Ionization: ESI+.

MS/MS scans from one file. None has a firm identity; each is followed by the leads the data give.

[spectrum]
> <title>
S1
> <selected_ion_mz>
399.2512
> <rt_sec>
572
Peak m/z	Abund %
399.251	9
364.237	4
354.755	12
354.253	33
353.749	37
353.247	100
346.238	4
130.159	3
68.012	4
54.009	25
Tentative composition C23H36NaO4+.

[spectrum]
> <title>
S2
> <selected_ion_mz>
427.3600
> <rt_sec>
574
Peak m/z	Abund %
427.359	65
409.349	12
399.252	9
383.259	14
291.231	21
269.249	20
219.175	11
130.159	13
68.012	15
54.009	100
Neutral losses: H2O to 409.349. Low-mass fragments fit 130.159 C8H20N+.

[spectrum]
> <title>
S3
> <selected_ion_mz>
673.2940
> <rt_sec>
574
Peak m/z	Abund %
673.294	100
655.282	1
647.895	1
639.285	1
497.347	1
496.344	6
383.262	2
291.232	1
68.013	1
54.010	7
Neutral losses: H2O to 655.282. Low-mass fragments fit 68.013 C3H2NO+.

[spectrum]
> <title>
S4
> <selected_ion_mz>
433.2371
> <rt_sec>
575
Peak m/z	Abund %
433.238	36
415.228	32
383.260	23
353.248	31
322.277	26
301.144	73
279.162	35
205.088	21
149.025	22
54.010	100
Ion formula C21H38O7P+; adduct and structure open. A better scan would help confirm this.

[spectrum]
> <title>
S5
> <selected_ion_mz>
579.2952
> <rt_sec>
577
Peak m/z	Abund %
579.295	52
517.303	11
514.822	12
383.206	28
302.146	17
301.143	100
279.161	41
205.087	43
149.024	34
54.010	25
Main product ions: 279.161 C16H23O4+, 149.024 C8H5O3+. Tentative composition C32H44NaO8+.

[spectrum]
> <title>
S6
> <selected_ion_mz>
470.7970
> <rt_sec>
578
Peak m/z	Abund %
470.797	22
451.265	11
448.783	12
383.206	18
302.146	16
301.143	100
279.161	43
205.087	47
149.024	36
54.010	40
Unassigned.

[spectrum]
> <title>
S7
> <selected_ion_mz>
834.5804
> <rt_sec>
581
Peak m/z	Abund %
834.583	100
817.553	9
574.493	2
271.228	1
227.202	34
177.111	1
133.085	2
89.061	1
Assigned ions: 817.553 C40H81O16+, 227.202 C14H27O2+. [M+NH4]+ of C40H80O16; probably CCCCCCCCCCCC(=O)OCCOCCOCCOCCOCCOCCOCCOCCOCCOCCOCCOCCOCCOCCO or a near isomer.
Ranked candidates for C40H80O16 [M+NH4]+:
- CCCCCCCCCCCC(=O)OCCOCCOCCOCCOCCOCCOCCOCCOCCOCCOCCOCCOCCOCCO 0.74
- other 0.26

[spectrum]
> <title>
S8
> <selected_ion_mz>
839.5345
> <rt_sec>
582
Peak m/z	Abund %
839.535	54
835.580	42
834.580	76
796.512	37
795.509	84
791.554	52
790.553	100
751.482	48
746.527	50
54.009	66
Ion formula C40H80NaO16+; adduct and structure open. Another ion of the same compound would help confirm this.

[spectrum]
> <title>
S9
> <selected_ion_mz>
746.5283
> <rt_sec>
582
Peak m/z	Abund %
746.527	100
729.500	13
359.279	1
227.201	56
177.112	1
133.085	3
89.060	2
[M+NH4]+ of C36H72O14; probably CCCCCCCCCCCC(=O)OCCOCCOCCOCCOCCOCCOCCOCCOCCOCCOCCOCCO or a near isomer. Likely class: Fatty Acyls.
Ranked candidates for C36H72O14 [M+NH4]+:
- CCCCCCCCCCCC(=O)OCCOCCOCCOCCOCCOCCOCCOCCOCCOCCOCCOCCO 0.71
- other 0.29

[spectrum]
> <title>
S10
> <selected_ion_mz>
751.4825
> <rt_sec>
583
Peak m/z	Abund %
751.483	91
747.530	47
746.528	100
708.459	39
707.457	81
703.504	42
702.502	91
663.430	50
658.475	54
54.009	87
Ion formula C36H72NaO14+; adduct and structure open. Another ion of the same compound would help confirm this.

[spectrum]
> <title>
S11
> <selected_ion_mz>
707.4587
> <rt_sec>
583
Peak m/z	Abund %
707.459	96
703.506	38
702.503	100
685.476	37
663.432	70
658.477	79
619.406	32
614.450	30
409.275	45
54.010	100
No annotation.

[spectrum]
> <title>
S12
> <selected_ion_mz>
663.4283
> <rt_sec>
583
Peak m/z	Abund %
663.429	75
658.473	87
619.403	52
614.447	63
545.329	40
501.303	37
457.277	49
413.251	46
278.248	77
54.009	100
Ion formula C32H64NaO12+; adduct and structure open. Another ion of the same compound would help confirm this.

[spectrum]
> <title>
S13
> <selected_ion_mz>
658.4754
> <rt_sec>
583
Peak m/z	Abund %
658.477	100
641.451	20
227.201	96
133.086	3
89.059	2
Fragments: 641.451 C32H65O12+, 227.201 C14H27O2+. [M+NH4]+ of C32H64O12; probably CCCCCCCCCCCC(=O)OCCOCCOCCOCCOCCOCCOCCOCCOCCOCCO or a near isomer. Likely class: Fatty Acyls.
Ranked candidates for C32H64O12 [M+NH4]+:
- CCCCCCCCCCCC(=O)OCCOCCOCCOCCOCCOCCOCCOCCOCCOCCO 0.73
- other 0.27

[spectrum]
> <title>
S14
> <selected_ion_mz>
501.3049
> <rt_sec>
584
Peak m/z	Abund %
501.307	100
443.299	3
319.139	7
[M+Na]+ of C24H46O9; probably CCCCCCCCCCCC(=O)OCCOCCOCCOCCOCCOCC(=O)O or a near isomer.
Ranked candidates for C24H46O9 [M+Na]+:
- CCCCCCCCCCCC(=O)OCCOCCOCCOCCOCCOCC(=O)O 0.73
- other 0.27

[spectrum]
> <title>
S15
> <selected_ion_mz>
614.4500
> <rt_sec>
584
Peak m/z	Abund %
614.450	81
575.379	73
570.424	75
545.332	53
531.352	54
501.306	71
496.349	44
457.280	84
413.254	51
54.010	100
Ion formula C30H64NO11+; adduct and structure open. A better scan would help confirm this. Much of the strong signal is not assigned to this ion.
